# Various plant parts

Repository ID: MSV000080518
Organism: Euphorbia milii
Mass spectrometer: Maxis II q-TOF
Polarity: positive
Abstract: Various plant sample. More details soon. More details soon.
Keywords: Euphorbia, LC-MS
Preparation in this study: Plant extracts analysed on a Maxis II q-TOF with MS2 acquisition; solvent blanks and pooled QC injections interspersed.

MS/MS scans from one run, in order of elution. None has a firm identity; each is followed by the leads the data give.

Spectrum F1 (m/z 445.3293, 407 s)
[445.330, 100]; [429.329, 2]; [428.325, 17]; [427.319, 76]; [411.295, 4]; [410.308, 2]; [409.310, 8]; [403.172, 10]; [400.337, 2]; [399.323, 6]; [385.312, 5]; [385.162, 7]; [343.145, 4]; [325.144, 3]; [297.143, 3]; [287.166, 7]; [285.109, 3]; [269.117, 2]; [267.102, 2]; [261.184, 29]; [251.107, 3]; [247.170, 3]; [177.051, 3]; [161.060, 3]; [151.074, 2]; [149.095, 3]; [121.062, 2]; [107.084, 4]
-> Neutral losses: H2O to 427.319, 2 H2O to 409.310. Fragment formulas: 427.319 C28H43O3+, 409.310 C28H41O2+, 399.323 C27H43O2+, 385.312 C26H41O2+, 287.166 C18H23O3+, 261.184 C17H25O2+. Likely formula C28H44O4 ([M+H]+, ion C28H45O4+). Confidence 0.77.

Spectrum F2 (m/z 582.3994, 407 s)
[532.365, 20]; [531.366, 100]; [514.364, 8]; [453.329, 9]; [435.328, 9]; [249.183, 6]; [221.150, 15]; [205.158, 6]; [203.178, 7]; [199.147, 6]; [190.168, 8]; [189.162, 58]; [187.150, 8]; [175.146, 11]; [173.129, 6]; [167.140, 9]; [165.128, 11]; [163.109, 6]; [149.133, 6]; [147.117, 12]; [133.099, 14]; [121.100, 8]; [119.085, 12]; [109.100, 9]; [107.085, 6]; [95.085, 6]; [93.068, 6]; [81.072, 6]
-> Peaks explained: 532.365 C31H50NO6+, 189.162 C14H21+, 147.117 C11H15+, 119.085 C9H11+. Likely formula C32H52O8 ([M+NH4]+, ion C32H56NO8+).

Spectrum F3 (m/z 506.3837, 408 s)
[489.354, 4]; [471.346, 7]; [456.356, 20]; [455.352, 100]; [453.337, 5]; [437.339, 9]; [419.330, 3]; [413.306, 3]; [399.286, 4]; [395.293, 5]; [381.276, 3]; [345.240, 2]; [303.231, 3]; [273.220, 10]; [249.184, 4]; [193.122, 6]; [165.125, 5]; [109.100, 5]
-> Fragment formulas: 471.346 C30H47O4+, 273.220 C19H29O+. Likely formula C30H48O5 ([M+NH4]+, ion C30H52NO5+).

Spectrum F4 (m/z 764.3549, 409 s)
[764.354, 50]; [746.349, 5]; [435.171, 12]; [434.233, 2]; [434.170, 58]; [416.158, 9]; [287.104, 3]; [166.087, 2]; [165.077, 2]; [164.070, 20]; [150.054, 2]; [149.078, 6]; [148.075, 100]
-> Fragment formulas: 746.349 C44H48N3O8+, 416.158 C24H22N3O4+, 164.070 C9H10NO2+, 148.075 C9H10NO+. Likely formula C44H49N3O9 ([M+H]+, ion C44H50N3O9+). Confidence 0.76.

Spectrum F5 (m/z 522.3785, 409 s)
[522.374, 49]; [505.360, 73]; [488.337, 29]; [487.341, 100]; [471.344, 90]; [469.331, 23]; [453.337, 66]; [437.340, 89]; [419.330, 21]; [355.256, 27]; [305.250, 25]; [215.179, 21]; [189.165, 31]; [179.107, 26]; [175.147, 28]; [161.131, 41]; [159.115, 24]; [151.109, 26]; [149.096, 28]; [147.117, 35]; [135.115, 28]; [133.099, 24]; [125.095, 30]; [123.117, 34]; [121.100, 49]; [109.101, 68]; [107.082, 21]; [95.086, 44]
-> Neutral losses: H2O + NH3 to 487.341. Main product ions: 487.341 C30H47O5+, 109.101 C8H13+. Best ion formula, uncertain: C30H52NO6+. Confidence 0.66.

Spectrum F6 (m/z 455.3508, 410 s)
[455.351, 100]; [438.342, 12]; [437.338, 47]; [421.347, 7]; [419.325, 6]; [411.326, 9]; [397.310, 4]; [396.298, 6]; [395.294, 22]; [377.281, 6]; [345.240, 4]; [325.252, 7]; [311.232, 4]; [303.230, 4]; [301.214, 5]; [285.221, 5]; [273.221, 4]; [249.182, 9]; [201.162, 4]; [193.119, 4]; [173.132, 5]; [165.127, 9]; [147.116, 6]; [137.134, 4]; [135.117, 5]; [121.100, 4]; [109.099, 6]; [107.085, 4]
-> Neutral losses: H2O to 437.338. Main product ions: 437.338 C30H45O2+, 395.294 C27H39O2+. Best ion formula, uncertain: C30H47O3+. Confidence 0.68.

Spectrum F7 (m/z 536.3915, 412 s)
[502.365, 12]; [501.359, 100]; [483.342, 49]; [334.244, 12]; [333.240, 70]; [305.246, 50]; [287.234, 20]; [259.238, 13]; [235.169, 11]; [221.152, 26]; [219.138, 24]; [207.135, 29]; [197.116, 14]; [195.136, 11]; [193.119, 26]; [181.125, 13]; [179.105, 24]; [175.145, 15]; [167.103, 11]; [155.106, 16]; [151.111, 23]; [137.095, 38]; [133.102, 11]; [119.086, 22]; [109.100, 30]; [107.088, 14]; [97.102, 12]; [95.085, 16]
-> Small ions: 97.102 C7H13+. No confident formula. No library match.

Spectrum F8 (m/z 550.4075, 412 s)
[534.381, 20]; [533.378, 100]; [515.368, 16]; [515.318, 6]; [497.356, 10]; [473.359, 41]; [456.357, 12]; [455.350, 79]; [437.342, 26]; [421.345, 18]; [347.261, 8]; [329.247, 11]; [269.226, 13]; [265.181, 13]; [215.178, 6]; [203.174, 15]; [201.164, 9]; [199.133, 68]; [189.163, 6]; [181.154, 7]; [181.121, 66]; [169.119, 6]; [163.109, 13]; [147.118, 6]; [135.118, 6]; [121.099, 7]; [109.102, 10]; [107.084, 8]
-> Neutral losses: NH3 to 533.378, H2O + NH3 to 515.368. Formula candidates: C32H56NO6+ (score 0.75, explains 96%); C27H56N3O8+ (score 0.12, explains 94%); C30H57NNaO6+ (score 0.09, explains 97%). The first would be C32H52O6 as [M+NH4]+. Assuming C32H56NO6+: peaks explained: 533.378 C32H53O6+, 455.350 C30H47O3+. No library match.

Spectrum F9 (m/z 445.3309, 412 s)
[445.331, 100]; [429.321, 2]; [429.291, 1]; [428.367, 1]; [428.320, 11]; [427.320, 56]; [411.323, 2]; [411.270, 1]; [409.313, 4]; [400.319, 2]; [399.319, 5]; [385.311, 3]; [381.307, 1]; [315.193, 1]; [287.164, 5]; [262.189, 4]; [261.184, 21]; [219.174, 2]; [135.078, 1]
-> Neutral losses: H2O to 427.320. Peaks explained: 427.320 C28H43O3+, 409.313 C28H41O2+, 385.311 C26H41O2+, 287.164 C18H23O3+, 261.184 C17H25O2+. Likely formula C28H44O4 ([M+H]+, ion C28H45O4+). Confidence 0.77.

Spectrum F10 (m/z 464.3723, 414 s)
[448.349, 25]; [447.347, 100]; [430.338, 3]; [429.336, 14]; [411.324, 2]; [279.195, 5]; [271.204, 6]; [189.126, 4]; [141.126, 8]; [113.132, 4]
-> Neutral losses: NH3 to 447.347, H2O + NH3 to 429.336. Fragment formulas: 447.347 C28H47O4+, 429.336 C28H45O3+. Likely formula C28H46O4 ([M+NH4]+, ion C28H50NO4+). Confidence 0.78.

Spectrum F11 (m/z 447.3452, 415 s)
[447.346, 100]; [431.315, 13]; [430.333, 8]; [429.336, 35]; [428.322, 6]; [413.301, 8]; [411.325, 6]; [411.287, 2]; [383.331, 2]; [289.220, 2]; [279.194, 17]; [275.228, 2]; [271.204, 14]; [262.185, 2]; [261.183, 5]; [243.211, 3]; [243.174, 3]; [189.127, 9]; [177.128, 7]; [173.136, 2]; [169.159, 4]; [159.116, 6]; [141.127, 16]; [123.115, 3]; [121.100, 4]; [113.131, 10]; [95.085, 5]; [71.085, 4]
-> Neutral losses: H2O to 429.336, 2 H2O to 411.325. Best ion formula, uncertain: C28H47O4+. This ion alone may not settle the call. Confidence 0.76.

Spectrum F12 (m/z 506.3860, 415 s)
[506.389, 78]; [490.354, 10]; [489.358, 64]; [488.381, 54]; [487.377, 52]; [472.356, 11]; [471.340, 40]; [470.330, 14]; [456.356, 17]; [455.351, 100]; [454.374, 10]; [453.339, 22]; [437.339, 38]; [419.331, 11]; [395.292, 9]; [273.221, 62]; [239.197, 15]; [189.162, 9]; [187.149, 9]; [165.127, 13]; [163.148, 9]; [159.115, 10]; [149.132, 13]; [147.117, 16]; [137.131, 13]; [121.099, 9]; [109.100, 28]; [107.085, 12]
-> Neutral losses: NH3 to 489.358. Fragment formulas: 489.358 C30H49O5+, 453.339 C30H45O3+, 273.221 C19H29O+, 239.197 C15H27O2+, 147.117 C11H15+, 109.100 C8H13+. Best ion formula, uncertain: C30H52NO5+.

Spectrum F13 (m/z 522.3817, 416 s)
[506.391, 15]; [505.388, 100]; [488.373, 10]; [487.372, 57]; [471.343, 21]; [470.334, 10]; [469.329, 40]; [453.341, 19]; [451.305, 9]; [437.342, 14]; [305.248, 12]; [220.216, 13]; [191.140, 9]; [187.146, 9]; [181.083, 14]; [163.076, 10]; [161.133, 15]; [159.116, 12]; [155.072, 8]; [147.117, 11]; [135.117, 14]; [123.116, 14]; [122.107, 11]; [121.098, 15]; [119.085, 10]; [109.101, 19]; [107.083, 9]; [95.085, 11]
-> The ion is C30H52NO6+. A better scan would help confirm this.

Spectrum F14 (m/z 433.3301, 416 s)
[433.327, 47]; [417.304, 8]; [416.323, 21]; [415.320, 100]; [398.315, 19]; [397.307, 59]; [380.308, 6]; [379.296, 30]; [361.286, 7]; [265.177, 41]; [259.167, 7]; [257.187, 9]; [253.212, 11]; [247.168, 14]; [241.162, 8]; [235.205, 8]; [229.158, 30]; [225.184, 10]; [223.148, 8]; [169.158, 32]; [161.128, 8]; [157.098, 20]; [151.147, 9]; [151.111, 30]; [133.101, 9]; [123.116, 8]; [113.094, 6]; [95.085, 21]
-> Neutral losses: H2O to 415.320, 2 H2O to 397.307, 3 H2O to 379.296. Best ion formula, uncertain: C27H45O4+. A better scan would help confirm this. Confidence 0.82.

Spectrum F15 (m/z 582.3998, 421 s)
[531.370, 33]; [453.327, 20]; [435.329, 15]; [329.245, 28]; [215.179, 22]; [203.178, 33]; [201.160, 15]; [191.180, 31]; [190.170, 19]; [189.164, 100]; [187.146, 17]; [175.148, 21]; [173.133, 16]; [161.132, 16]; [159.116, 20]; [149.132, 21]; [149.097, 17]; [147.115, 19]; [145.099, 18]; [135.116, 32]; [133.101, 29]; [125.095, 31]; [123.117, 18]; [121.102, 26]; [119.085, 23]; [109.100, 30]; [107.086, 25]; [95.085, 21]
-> Likely formula C32H52O8 ([M+NH4]+, ion C32H56NO8+). A better scan would help confirm this. Confidence 0.81.

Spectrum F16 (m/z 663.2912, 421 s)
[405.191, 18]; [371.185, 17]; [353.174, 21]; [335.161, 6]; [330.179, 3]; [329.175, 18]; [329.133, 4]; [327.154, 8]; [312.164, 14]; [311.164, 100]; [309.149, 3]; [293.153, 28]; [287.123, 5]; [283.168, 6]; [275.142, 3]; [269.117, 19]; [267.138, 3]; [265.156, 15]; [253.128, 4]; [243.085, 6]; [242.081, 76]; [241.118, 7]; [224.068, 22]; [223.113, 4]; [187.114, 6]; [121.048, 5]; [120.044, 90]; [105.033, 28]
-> No confident formula. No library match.

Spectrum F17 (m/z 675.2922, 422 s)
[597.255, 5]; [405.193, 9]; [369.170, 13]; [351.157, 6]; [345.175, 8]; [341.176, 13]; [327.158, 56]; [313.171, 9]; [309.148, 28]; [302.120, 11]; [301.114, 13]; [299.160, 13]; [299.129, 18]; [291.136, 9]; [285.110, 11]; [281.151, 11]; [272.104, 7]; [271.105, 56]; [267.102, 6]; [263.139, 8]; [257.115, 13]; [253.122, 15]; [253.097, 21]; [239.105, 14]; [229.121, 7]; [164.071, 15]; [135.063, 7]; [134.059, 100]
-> No confident formula. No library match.

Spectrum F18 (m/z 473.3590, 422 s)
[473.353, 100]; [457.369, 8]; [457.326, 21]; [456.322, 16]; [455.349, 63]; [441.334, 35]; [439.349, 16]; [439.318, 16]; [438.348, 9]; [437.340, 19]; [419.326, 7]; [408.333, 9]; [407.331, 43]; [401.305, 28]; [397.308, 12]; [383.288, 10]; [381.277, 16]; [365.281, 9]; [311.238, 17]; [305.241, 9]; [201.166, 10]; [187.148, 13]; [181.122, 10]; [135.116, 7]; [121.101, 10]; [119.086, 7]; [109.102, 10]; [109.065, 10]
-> Neutral losses: H2O to 455.349, CH4O to 441.334, 2 H2O to 437.340, 3 H2O to 419.326. Small ions: 109.102 C8H13+. No confident formula. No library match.

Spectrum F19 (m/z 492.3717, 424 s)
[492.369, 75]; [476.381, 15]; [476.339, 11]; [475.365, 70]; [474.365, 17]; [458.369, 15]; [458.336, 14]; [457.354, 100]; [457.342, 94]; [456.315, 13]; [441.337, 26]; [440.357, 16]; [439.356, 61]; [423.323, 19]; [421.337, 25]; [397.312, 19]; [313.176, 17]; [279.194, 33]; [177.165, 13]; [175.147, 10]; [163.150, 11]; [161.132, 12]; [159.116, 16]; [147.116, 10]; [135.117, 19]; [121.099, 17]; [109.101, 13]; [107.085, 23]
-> Fragments: 397.312 C27H41O2+, 279.194 C17H27O3+, 107.085 C8H11+. Best ion formula, uncertain: C29H50NO5+. Confidence 0.57.
